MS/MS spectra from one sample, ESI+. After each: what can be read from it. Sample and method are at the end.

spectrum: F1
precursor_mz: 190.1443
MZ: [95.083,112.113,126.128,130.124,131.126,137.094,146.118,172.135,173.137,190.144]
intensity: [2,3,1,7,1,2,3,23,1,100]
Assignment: Mass differences fit H2O to 172.135, C2H4O2 to 130.124. Likely formula C9H19NO3 ([M+H]+, ion C9H20NO3+). Class: Carboxylic acids and derivatives. This scan alone may not settle the call. Observed at 2.0 min.

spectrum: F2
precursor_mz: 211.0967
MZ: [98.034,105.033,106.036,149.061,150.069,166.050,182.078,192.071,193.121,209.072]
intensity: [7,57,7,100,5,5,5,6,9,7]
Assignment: [M+H]+ of C11H14O4, probably 2-(2-Hydroxyethoxy)ethyl benzoate, O=C(OCCOCCO)c1ccccc1. Class: Benzene and substituted derivatives. This scan alone may not settle the call. Observed at 2.0 min.
Candidates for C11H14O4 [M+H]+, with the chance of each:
2-(2-Hydroxyethoxy)ethyl benzoate, O=C(OCCOCCO)c1ccccc1 (77%)
not listed (23%)

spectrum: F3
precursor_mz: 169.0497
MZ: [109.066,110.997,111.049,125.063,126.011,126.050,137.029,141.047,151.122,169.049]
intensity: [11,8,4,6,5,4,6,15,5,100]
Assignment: Ion formula C8H9O4+; adduct and structure open. This scan alone may not settle the call. Observed at 2.0 min.

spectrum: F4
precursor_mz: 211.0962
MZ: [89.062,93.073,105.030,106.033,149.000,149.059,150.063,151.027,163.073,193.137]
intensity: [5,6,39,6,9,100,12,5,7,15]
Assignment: Ion formula C11H15O4+; adduct and structure open. This scan alone may not settle the call. Observed at 2.0 min.
Candidates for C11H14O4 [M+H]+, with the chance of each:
2-(2-Hydroxyethoxy)ethyl benzoate, O=C(OCCOCCO)c1ccccc1 (36%)
not listed (64%)

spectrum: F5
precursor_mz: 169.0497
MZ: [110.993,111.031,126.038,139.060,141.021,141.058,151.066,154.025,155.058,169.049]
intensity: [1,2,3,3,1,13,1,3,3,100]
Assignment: Ion formula C8H9O4+; adduct and structure open. This scan alone may not settle the call. Observed at 2.0 min.

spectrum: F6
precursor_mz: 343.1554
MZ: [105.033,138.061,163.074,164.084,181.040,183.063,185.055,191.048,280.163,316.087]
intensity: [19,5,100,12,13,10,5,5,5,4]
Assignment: [M+H]+ of C20H22O5; best candidate, uncertain: Di(propylene glycol) dibenzoate, CC(COCC(C)OC(=O)c1ccccc1)OC(=O)c1ccccc1. Class: Benzene and substituted derivatives. Observed at 2.0 min.
Candidates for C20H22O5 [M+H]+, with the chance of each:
Di(propylene glycol) dibenzoate, CC(COCC(C)OC(=O)c1ccccc1)OC(=O)c1ccccc1 (54%)
2-(2-benzoyloxypropoxy)propyl benzoate, CC(COC(=O)c1ccccc1)OCC(C)OC(=O)c1ccccc1 (8%)
3-(3-benzoyloxypropoxy)propyl benzoate, O=C(OCCCOCCCOC(=O)c1ccccc1)c1ccccc1 (6%)
not listed (32%)

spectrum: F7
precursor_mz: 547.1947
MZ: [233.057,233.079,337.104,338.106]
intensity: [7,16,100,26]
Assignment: Candidate ion formulas, none certain: C23H35N2O11S+ (88% of fragment height). Observed at 2.1 min.

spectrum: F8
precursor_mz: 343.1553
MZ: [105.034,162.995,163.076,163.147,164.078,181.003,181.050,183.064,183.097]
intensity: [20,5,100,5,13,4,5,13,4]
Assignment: Peaks explained: 183.064 C9H11O4+, 181.050 C9H9O4+, 163.147 C12H19+, 163.076 C10H11O2+, 105.034 C7H5O+. [M+H]+ of C20H22O5; best candidate, uncertain: Di(propylene glycol) dibenzoate, CC(COCC(C)OC(=O)c1ccccc1)OC(=O)c1ccccc1. Observed at 2.1 min.
Candidates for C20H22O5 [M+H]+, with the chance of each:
Di(propylene glycol) dibenzoate, CC(COCC(C)OC(=O)c1ccccc1)OC(=O)c1ccccc1 (56%)
2-(2-benzoyloxypropoxy)propyl benzoate, CC(COC(=O)c1ccccc1)OCC(C)OC(=O)c1ccccc1 (7%)
3-(3-benzoyloxypropoxy)propyl benzoate, O=C(OCCCOCCCOC(=O)c1ccccc1)c1ccccc1 (6%)
not listed (31%)

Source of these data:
Species: Homo sapiens
MS platform: maXis
Study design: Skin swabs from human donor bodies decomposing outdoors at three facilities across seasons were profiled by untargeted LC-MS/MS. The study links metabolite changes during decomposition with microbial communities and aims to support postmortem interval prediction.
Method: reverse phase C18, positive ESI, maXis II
Material: skin swab
Clinical group: deceased
Treatment: decomposition of donor body outdoors
Extract: 80% methanol
Title: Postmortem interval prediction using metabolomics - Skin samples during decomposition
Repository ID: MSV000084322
